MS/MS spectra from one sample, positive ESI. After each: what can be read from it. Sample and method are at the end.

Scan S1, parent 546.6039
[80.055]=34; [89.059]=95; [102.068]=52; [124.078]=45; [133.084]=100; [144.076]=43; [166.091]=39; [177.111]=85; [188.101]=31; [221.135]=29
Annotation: Low-mass fragments fit 89.059 C4H9O2+. RT = 4.3 min

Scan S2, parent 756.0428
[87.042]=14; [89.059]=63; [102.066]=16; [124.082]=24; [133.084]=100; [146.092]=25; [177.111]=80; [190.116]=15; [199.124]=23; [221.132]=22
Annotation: Low-mass fragments fit 89.059 C4H9O2+. RT = 4.3 min

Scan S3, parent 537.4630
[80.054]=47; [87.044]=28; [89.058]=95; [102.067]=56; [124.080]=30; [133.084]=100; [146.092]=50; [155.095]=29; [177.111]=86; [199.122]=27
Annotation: Low-mass fragments fit 89.058 C4H9O2+, 87.044 C4H7O2+. RT = 4.3 min

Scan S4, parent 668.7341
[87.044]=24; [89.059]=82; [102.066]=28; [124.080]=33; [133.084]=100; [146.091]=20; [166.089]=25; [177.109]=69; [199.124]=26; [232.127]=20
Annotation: Low-mass fragments fit 146.091 C5H12N3O2+, 89.059 C4H9O2+, 87.044 C4H7O2+. RT = 4.4 min

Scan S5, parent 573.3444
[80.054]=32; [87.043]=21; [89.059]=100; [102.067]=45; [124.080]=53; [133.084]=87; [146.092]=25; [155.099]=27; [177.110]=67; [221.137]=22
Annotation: Low-mass fragments fit 89.059 C4H9O2+, 87.043 C4H7O2+. RT = 4.4 min

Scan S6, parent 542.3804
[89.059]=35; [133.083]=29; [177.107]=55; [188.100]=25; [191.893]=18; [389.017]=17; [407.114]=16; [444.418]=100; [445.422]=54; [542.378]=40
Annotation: Low-mass fragments fit 89.059 C4H9O2+. RT = 4.4 min

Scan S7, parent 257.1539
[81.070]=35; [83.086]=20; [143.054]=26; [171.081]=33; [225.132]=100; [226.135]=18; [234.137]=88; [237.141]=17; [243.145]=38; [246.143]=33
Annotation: Low-mass fragments fit 83.086 C6H11+. RT = 5.2 min

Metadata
Organism: Homo sapiens
MS platform: impact
Method: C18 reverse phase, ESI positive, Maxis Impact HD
Material: feces
Extract: ethanol-water (9:1)
Time: day 6
Clinical group: healthy
Study: Malawi Legume Study
Tags: Stool, metabolomics
